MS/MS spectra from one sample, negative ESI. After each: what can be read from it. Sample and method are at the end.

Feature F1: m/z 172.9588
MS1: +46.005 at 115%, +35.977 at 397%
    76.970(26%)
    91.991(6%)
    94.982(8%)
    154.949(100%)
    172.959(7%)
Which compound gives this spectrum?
Reads as inorganic or metal-containing ion. Estimated probability 0.80. Observed at 577 s. Collision energy 53.

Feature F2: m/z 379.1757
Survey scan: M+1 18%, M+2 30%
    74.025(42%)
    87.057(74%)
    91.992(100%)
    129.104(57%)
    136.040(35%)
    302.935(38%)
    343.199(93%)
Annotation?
Likely formula C15H28N4O5 ([M+Cl]-, ion C15H28ClN4O5-). Another ion of the same compound would help confirm this. Estimated probability 0.80. Observed at 584 s. Collision energy 53.
Peak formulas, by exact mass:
  m/z 74.025 C2H4NO2-
  m/z 87.057 C3H7N2O-
  m/z 129.104 C6H13N2O-
  m/z 136.040 C7H6NO2-
  m/z 343.199 C15H27N4O5-

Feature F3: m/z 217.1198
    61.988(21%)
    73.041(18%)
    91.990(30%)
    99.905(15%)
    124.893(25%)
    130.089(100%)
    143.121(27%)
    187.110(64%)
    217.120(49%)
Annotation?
Tentative composition C9H17N2O4-. A better scan would help confirm this. The spectrum may be mixed. Observed at 583 s. Collision energy 53.

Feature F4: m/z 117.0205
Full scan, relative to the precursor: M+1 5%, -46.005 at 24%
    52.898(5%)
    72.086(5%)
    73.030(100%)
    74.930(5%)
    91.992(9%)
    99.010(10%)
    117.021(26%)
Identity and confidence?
Tentative composition C5HN4-. Another ion of the same compound would help confirm this. Observed at 580 s. Collision energy 53.

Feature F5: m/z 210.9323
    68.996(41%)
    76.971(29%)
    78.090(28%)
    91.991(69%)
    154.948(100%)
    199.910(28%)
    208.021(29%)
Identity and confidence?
Reads as inorganic or metal-containing ion. A better scan would help confirm this. Estimated probability 0.78. Observed at 577 s. Collision energy 53.

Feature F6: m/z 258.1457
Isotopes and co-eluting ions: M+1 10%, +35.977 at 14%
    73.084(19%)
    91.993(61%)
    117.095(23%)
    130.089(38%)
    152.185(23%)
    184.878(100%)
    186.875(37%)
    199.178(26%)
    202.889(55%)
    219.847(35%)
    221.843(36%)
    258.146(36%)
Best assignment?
Reads as inorganic or metal-containing ion. Estimated probability 0.80. Observed at 583 s. Collision energy 53.

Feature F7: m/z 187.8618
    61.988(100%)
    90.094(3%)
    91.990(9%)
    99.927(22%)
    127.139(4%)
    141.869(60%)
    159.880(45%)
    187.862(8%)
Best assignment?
Reads as inorganic or metal-containing ion. Estimated probability 0.80. Observed at 577 s. Collision energy 53.

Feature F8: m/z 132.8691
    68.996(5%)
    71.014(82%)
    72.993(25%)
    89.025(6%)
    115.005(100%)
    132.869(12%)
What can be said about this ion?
Formula: undetermined. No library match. The spectrum may be mixed. Observed at 573 s. Collision energy 53.

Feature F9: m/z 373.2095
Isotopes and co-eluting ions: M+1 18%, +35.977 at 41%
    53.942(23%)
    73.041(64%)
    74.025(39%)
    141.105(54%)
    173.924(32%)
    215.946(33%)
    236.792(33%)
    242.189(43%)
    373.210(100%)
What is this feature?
Ion formula C16H29N4O6-; adduct and structure open. A better scan would help confirm this. Observed at 571 s. Collision energy 53.

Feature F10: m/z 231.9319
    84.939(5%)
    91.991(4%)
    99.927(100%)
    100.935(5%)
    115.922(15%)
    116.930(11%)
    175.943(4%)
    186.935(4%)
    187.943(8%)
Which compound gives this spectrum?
Reads as inorganic or metal-containing ion. Estimated probability 0.80. Observed at 580 s. Collision energy 53.

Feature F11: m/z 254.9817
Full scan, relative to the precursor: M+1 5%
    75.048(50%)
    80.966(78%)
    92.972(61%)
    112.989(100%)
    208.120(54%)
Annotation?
Tentative composition C6H7O9S-. Observed at 587 s. Collision energy 53.

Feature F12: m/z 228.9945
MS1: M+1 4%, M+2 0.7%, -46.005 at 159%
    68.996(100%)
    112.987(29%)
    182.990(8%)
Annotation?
Tentative composition C4H3F6O4-. Estimated probability 0.84. Observed at 580 s. Collision energy 53.
Peak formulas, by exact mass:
  m/z 68.996 CF3-
  m/z 182.990 C3HF6O2-

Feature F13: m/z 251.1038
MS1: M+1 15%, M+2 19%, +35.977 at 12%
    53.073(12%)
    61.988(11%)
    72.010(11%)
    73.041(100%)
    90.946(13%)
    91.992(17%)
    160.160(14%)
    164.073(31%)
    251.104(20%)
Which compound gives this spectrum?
Tentative composition C12H15N2O4-. Class: Carboxylic acids and derivatives. Estimated probability 0.73. Observed at 586 s. Collision energy 53.
Peak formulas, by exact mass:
  m/z 72.010 C2H2NO2-
  m/z 73.041 C2H5N2O-
  m/z 251.104 C12H15N2O4- (precursor)

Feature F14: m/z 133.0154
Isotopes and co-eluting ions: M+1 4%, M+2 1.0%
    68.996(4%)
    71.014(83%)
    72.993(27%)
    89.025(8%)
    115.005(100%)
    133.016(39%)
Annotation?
Tentative composition C5HN4O-. A better scan would help confirm this. Observed at 583 s. Collision energy 53.

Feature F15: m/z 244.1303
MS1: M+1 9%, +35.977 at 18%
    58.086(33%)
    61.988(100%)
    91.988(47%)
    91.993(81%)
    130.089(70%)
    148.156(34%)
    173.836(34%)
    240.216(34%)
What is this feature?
Ion formula C10H18N3O4-; adduct and structure open. A better scan would help confirm this. Much of the strong signal is not assigned to this ion. Observed at 584 s. Collision energy 53.

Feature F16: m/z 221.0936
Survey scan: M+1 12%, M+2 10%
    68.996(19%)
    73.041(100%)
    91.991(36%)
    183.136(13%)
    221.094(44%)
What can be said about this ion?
[M-H]- of C11H14N2O3; probably Glycyl-phenylalanine, NCC(=O)NC(Cc1ccccc1)C(=O)O or a near isomer. Class: Carboxylic acids and derivatives. Estimated probability 0.84. Observed at 570 s. Collision energy 53.
Structure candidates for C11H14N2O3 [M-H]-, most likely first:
  Glycyl-phenylalanine, NCC(=O)NC(Cc1ccccc1)C(=O)O, p=0.84
  something else, p=0.16
Peak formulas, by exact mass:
  m/z 73.041 C2H5N2O-
  m/z 221.094 C11H13N2O3- (precursor)

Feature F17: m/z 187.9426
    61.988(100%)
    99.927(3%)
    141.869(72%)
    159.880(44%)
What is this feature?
Reads as inorganic or metal-containing ion. A better scan would help confirm this. Estimated probability 0.78. The spectrum may be mixed. Observed at 571 s. Collision energy 53.

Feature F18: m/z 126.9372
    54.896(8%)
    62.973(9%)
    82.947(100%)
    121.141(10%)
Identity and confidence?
Reads as inorganic or metal-containing ion. Estimated probability 0.65. Observed at 574 s. Collision energy 53.

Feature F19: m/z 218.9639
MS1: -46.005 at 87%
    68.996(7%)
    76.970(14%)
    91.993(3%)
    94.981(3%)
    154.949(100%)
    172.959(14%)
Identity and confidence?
Tentative composition C3H7O7S2-. Estimated probability 0.79. Observed at 577 s. Collision energy 53.
Peak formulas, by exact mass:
  m/z 76.970 CHO2S-
  m/z 154.949 C2H3O4S2-
  m/z 172.959 C2H5O5S2-

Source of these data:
Acquired on: Thermo Q Exactive Orbitrap
Run details: run type: pooled QC; chromatography: HILIC; Merck SeQuant ZIC-HILIC (150 x 2.1 mm, 5 µm); sample source: Quality Control; material: Duodenum; treatment group: Quality Control
Dataset: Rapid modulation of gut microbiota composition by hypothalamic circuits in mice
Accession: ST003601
